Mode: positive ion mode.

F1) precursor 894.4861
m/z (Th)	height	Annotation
70.0658	559	C4H8N+
83.0606	122	C4H7N2+
83.1118	47
95.0859	76	C7H11+
97.0765	618	C5H9N2+
98.0843	1000
99.0922	520	C5H11N2+
101.1077	364	C5H13N2+
123.0801	56	C8H11O+
243.0669	48
257.0572	71	C13H9N2O4+
297.0514	92	C15H9N2O5+
374.1758	64	C24H24NO3+
Assignment: Best ion formula, uncertain: C47H68N5O12+. Estimated probability 0.61. Elutes at 461 s.

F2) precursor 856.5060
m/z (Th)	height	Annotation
71.0862	87	C5H11+
79.0549	103	C6H7+
81.0338	49	C5H5O+
81.0703	78	C6H9+
83.0497	319	C5H7O+
87.0445	76	C4H7O2+
88.0762	186	C4H10NO+
95.0860	261	C7H11+
97.0763	77
98.0972	71	C6H12N+
99.0808	83	C6H11O+
99.0920	164
109.0652	1000	C7H9O+
114.0919	52	C6H12NO+
555.3016	49	C25H47O13+
581.6761	51
853.2822	52
Assignment: Tentatively CCCC(=O)OC1CC(=O)OC(C)CC=CC=CC(O)C(C)CC(CC=O)C(OC2OC(C)C(OC3CC(C)(O)C(OC(=O)CC(C)C)C(C)O3)C(N(C)C)C2O)C1OC or a related isomer (C44H73NO15, [M+H]+). Class: Carboxylic acids and derivatives. Estimated probability 0.52. Elutes at 452 s.

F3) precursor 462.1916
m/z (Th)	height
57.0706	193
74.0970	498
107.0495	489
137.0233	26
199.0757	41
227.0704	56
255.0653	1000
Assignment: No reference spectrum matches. Candidate ion formulas, none certain: C27H28NO6+, score 0.89. If right, neutral C27H27NO6, [M+H]+. If C27H28NO6+: fragments: 255.0653 C15H11O4+, 227.0704 C14H11O3+, 199.0757 C13H11O2+, 107.0495 C7H7O+, 74.0970 C4H12N+, 57.0706 C4H9+. Elutes at 486 s.

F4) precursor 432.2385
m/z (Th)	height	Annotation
69.0341	132	C4H5O+
71.9867	29
79.0551	30
83.0497	67	C5H7O+
85.0290	39
93.0704	170	C7H9+
105.0703	1000	C8H9+
119.0495	36
121.0651	270	C8H9O+
139.8591	27
209.9406	26
303.3185	84
303.3548	40
424.0331	27
Assignment: Best ion formula, uncertain: C24H34NO6+. Estimated probability 0.85. Elutes at 500 s.

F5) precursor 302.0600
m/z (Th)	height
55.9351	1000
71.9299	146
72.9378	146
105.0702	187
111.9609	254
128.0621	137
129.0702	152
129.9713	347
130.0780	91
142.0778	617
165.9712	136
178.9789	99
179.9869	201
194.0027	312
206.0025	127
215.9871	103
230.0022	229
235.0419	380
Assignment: Likely iron adduct ion: FeC15H18O3+. Estimated probability 0.80. Elutes at 473 s.

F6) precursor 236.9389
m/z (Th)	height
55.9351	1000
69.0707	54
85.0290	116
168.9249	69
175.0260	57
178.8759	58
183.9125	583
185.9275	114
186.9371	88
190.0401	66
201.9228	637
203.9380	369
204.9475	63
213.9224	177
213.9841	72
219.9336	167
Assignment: Reads as inorganic or metal-containing ion. Estimated probability 0.80. Elutes at 453 s.

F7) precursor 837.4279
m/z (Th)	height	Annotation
58.0658	1000	C3H8N+
70.0656	38
71.0734	38
72.0813	129	C4H10N+
97.0763	40
99.0920	83	C5H11N2+
101.1079	40
113.1076	329	C6H13N2+
115.1233	152	C6H15N2+
214.7993	31
217.2553	179
303.3202	49
319.8404	30
356.2612	32
Assignment: Tentatively COC1C=COC2(C)Oc3c(C)c(O)c4c(O)c(c(C=NN5CCCN(C)CC5)c(O)c4c3C2=O)NC(=O)C(C)=CC=CC(C)C(O)C(C)C(O)C(C)C(OC(C)=O)C1C or a related isomer (C44H60N4O12, [M+H]+). Estimated probability 0.52. Elutes at 464 s.
Chance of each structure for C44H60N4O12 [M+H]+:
Rifametane, CCN(CC)C(C)=NN=Cc1c2c(O)c3c(O)c(C)c4c(c3c1O)C(=O)C(C)(OC=CC(OC)C(C)C(OC(C)=O)C(C)C(O)C(C)C(O)C(C)C=CC=C(C)C(=O)N2)O4 (0.24)
CCN1CCN(N=Cc2c3c(O)c4c(O)c(C)c5c(c4c2O)C(=O)C(C)(OC=CC(OC)C(C)C(OC(C)=O)C(C)C(O)C(C)C(O)C(C)C=CC=C(C)C(=O)N3)O5)CC1 (0.23)
COC1C=COC2(C)Oc3c(C)c(O)c4c(O)c(c(C=NN5CCCN(C)CC5)c(O)c4c3C2=O)NC(=O)C(C)=CC=CC(C)C(O)C(C)C(O)C(C)C(OC(C)=O)C1C (0.07)
not listed (0.46)

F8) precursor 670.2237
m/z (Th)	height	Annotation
70.0658	744	C4H8N+
83.0498	182	C5H7O+
153.1387	266	C9H17N2+
167.0727	85
181.1337	308	C10H17N2O+
209.1279	91
211.1441	151	C11H19N2O2+
220.1000	166	C15H12N2+•
245.9913	96	C12H9BrN+
248.0945	523	C14H10N5+
271.9707	190	C13H7BrNO+
273.9854	152	C11H7BrN4+•
285.0025	83	C14H10BrN2+
289.0333	88
299.0179	1000	C15H12BrN2+
300.0259	229
317.0289	96	C15H14BrN2O+
327.0128	262	C16H12BrN2O+
Assignment: Tentatively CC(C)CC1C(=O)N2CCCC2C2(O)OC(NC(=O)C3(O)C=C4c5cccc6[nH]c(Br)c(c56)CC4N(C)C3)(C(C)C)C(=O)N12 or a related isomer (C32H40BrN5O6, [M+H]+). Class: Ergoline and derivatives. Estimated probability 0.51. Elutes at 460 s.
Chance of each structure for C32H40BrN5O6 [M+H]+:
CC(C)CC1C(=O)N2CCCC2C2(O)OC(NC(=O)C3(O)C=C4c5cccc6[nH]c(Br)c(c56)CC4N(C)C3)(C(C)C)C(=O)N12 (0.08)
CC(C)CC1C(=O)N2CCCC2C2(O)OC(NC(=O)C3C=C4c5cccc6[nH]c(Br)c(c56)CC4[N+](C)([O-])C3)(C(C)C)C(=O)N12 (0.07)
CCC(C)C1C(=O)N2CCCC2C2(O)OC(NC(=O)C3(O)C=C4c5cccc6[nH]c(Br)c(c56)CC4N(C)C3)(C(C)C)C(=O)N12 (in silico) (0.03)
not listed (0.82)

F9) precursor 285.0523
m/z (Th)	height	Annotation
161.0599	26
162.0676	28
167.0263	26
168.0335	31
196.0290	37
198.0078	25
207.0653	39
211.0154	27
223.0160	28
224.0236	1000	C11H9ClO3+•
225.0311	21
227.0105	68	C10H8ClO4+ (loss of C3H6O)
236.9944	24
241.0264	186	C11H10ClO4+ (loss of C2H4O)
252.0185	78
255.0057	108	C11H8ClO5+ (loss of C2H6)
270.0291	213	C12H11ClO5+•
285.0529	40	C13H14ClO5+ (precursor)
Assignment: C13H14ClO5+; most likely C13H13ClO5 as [M+H]+. No structure assigned. Estimated probability 0.79. Elutes at 460 s.
Chance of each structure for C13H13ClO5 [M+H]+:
COc1cc2c(C)c(CO)oc(=O)c2c(OC)c1Cl (in silico) (0.07)
COc1cc2oc(=O)c(OC)c(OC)c2c(C)c1Cl (in silico) (0.03)
not listed (0.90)

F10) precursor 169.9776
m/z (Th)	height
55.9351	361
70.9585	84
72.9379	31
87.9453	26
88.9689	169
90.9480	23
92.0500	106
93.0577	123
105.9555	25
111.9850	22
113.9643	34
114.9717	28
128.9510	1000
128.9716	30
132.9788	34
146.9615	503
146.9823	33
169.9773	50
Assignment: Reads as inorganic or metal-containing ion. Estimated probability 0.80. Elutes at 513 s.

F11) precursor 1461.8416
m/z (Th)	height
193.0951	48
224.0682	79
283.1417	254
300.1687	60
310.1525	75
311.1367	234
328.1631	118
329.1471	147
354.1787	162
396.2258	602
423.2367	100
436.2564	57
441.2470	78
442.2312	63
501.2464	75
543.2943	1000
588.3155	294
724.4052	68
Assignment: Best ion formula, uncertain: C80H114N10NaO14+. This scan alone may not settle the call. Estimated probability 0.73. Elutes at 458 s.
Chance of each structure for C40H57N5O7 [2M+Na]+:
Carfilzomib, CC(C)CC(NC(=O)C(CCc1ccccc1)NC(=O)CN1CCOCC1)C(=O)NC(Cc1ccccc1)C(=O)NC(CC(C)C)C(=O)C1(C)CO1 (0.30)
not listed (0.70)

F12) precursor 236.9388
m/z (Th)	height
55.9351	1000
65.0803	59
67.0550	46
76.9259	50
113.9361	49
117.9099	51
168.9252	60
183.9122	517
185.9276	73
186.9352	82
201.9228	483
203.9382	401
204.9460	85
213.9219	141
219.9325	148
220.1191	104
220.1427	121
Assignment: Reads as inorganic or metal-containing ion. Estimated probability 0.80. Elutes at 521 s.

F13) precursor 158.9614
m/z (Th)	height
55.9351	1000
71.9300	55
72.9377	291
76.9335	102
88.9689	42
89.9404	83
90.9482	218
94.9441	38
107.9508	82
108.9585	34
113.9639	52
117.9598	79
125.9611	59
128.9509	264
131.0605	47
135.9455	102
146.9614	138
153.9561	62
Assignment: Reads as inorganic or metal-containing ion. Estimated probability 0.80. Elutes at 458 s.

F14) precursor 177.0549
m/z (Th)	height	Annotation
55.9351	193
59.0498	45
65.0393	26
72.9378	31
88.9690	33
90.9481	44
93.0705	30
116.9666	158
121.0288	225	C7H5O2+ (loss of C3H4O)
121.0389	31
128.9510	130
130.9821	510
131.0853	33
135.9452	63
139.9821	27
146.9611	53
149.0235	1000	C8H5O3+ (loss of C2H4)
153.9982	52
Assignment: [M+H-H2O]+ of C10H10O4; best candidate, uncertain: Monoethyl phthalate, CCOC(=O)c1ccccc1C(=O)O. Estimated probability 0.59. Elutes at 492 s.
Chance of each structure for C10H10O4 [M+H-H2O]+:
Monoethyl phthalate, CCOC(=O)c1ccccc1C(=O)O (0.59)
not listed (0.41)

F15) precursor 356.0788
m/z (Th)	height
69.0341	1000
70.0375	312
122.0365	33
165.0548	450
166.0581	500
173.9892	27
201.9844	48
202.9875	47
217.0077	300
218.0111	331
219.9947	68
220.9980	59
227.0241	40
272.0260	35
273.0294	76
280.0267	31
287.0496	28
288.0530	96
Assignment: Reads as metal adduct ion. Estimated probability 0.51. Elutes at 460 s.

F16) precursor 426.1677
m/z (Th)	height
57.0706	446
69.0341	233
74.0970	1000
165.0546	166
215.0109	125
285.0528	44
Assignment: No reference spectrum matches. No formula scored well. Small ions: 74.0970 C4H12N+, 69.0341 C4H5O+. Elutes at 460 s.

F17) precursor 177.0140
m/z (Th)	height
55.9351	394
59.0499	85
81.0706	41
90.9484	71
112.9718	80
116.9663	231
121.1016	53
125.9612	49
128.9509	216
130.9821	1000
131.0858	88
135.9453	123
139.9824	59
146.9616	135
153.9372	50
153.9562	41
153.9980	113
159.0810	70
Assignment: Reads as inorganic or metal-containing ion. Estimated probability 0.80. Elutes at 455 s.

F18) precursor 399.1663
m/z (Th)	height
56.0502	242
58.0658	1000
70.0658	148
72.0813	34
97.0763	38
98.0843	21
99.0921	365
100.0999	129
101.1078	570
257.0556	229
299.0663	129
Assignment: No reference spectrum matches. No formula scored well. Small ions: 101.1078 C5H13N2+, 99.0921 C5H11N2+, 70.0658 C4H8N+. Elutes at 463 s.

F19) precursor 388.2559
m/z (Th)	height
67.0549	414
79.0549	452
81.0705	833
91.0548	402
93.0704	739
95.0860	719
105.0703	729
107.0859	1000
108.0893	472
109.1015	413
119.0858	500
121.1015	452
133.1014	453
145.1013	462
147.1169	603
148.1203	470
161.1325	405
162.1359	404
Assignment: [M+H]+ of C24H34O4; best candidate, uncertain: Bufalin, CC12CCC(O)CC1CCC1C2CCC2(C)C(c3ccc(=O)oc3)CCC12O. Class: Steroids and steroid derivatives. The selected precursor is its M+1 isotope peak. Estimated probability 0.70. Elutes at 476 s.

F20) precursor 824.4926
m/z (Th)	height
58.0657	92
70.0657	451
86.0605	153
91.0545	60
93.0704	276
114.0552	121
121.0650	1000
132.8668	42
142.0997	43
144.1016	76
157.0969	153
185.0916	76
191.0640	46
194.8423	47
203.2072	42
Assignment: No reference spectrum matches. No formula scored well. Small ions: 121.0650 C8H9O+, 114.0552 C5H8NO2+, 93.0704 C7H9+, 91.0545 C7H7+, 86.0605 C4H8NO+, 70.0657 C4H8N+, 58.0657 C3H8N+. Elutes at 500 s.

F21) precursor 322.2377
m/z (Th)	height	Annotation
57.0705	431	C4H9+
74.0971	1000	C4H12N+
151.1362	41
173.1531	46	C10H21O2+ (loss of C9H11NO)
255.1295	40
303.3333	44
Assignment: C19H32NO3+; most likely C19H31NO3 as [M+H]+. No structure assigned. Estimated probability 0.74. Elutes at 479 s.
Chance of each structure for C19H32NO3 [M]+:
CC[N+](C)(C)CC1C(=O)OC23C(CCC4(C)OC42)C(C)CCC13 (0.16)
not listed (0.84)

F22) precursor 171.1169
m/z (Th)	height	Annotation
53.9398	64
55.0550	218	C4H7+ (loss of C9H8)
72.0450	1000
83.0861	332	C6H11+ (loss of C7H4)
89.0715	517
89.9402	58
105.0705	75	C8H9+ (loss of C5H6)
107.9511	68
128.0622	502	C10H8+•
129.0700	229	C10H9+ (loss of C3H6)
130.0778	62
141.0704	116	C11H9+ (loss of C2H6)
142.0778	127	C11H10+•
143.0856	590	C11H11+ (loss of C2H4)
148.9773	84
155.0603	61
156.0934	328	C12H12+•
171.1167	302	C13H15+ (precursor)
Assignment: Ion formula C13H15+; adduct and structure open. This scan alone may not settle the call. Estimated probability 0.96. Elutes at 473 s.

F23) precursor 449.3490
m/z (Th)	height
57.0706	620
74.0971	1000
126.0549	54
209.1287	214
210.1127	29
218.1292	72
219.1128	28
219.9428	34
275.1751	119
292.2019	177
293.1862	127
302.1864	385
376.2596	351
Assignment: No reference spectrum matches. No formula scored well. Small ions: 126.0549 C6H8NO2+, 74.0971 C4H12N+. Elutes at 538 s.

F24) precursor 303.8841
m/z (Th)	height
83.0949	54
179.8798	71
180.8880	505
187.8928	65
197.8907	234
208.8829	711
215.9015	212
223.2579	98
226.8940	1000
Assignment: Reads as inorganic or metal-containing ion. Estimated probability 0.80. Elutes at 531 s.

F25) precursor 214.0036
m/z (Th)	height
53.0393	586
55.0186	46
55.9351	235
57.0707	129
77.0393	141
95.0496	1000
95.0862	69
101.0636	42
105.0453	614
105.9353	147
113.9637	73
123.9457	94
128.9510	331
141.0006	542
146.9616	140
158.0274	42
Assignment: Reads as inorganic or metal-containing ion. This scan alone may not settle the call. Estimated probability 0.78. Elutes at 462 s.

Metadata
Instrument: Q Exactive HF
Preparation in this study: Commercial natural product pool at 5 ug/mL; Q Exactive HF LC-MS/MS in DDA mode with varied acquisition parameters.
Sample: material: commercial natural products pool; dose: 5 ug/mL; method: DDA, NCE 50
Dataset: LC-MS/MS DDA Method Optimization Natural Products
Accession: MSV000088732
